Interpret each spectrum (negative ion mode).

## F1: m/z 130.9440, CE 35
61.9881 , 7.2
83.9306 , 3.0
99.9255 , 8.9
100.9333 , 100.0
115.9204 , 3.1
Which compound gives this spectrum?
Likely inorganic or metal-containing ion. (p = 0.80). Eluted at 399 s.

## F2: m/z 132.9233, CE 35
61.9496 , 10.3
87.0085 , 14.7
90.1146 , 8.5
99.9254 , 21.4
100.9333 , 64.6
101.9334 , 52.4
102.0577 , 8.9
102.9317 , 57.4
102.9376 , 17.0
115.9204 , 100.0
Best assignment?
Likely inorganic or metal-containing ion. (p = 0.80). Eluted at 400 s.

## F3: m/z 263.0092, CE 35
62.9638 , 62.5
78.0487 , 5.8
80.9744 , 66.8 <H2O3P->
104.9287 , 17.3
137.0847 , 5.3
142.9803 , 4.9
183.1416 , 5.2
199.0374 , 100.0
200.9617 , 5.4
226.8641 , 4.9
244.9987 , 9.5 <C5H11O7P2- loss of H2O>
263.0092 , 11.8 <C5H13O8P2- precursor>
What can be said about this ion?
Ion formula probably C5H13O8P2-. (p = 0.89). Eluted at 400 s.

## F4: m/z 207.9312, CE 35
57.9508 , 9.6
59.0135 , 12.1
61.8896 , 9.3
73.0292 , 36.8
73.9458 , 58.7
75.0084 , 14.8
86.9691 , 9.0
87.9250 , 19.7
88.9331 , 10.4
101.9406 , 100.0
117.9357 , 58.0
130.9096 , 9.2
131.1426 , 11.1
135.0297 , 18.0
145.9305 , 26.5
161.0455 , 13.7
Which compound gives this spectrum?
Likely iron adduct ion: FeC3H4O7-. (p = 0.71). Eluted at 399 s.

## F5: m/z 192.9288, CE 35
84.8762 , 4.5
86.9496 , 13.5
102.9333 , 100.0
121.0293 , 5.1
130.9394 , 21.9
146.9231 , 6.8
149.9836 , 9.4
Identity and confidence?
Likely inorganic or metal-containing ion. (p = 0.80). Eluted at 399 s.

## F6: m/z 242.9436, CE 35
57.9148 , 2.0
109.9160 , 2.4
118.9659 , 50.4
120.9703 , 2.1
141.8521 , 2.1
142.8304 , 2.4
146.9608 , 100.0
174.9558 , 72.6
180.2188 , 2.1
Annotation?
Likely inorganic or metal-containing ion. A better scan would help confirm this. (p = 0.78). Eluted at 401 s.

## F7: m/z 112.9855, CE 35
68.9955 , 100.0 <CF3- loss of CO2>
69.0344 , 3.7
70.9391 , 2.7
80.9207 , 2.5
84.9905 , 9.5 <CF3O- loss of CO>
99.0060 , 3.0
112.9855 , 5.7 <C2F3O2- precursor>
Annotation?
[M-H]- of C2HF3O2, probably Trifluoroacetic acid, O=C(O)C(F)(F)F. Class: Carboxylic acids and derivatives. (p = 0.81). Eluted at 401 s.
Ranked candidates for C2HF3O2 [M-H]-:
Trifluoroacetic acid, O=C(O)C(F)(F)F: 0.81
other: 0.19

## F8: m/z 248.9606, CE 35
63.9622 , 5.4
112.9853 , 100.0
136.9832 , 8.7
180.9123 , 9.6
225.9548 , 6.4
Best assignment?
Likely inorganic or metal-containing ion. A better scan would help confirm this. (p = 0.78). Eluted at 398 s.

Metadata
Organism or sample type: Homo sapiens
MS platform: Thermo Fusion Tribrid Orbitrap
Study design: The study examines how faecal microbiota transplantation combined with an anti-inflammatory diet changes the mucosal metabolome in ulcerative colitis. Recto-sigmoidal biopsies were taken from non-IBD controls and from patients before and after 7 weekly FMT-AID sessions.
Material: colon biopsy
Clinical group: ulcerative colitis
Treatment: before FMT-AID
Sample metadata: factor: Pre-FMT; sample source: Biopsy
Title: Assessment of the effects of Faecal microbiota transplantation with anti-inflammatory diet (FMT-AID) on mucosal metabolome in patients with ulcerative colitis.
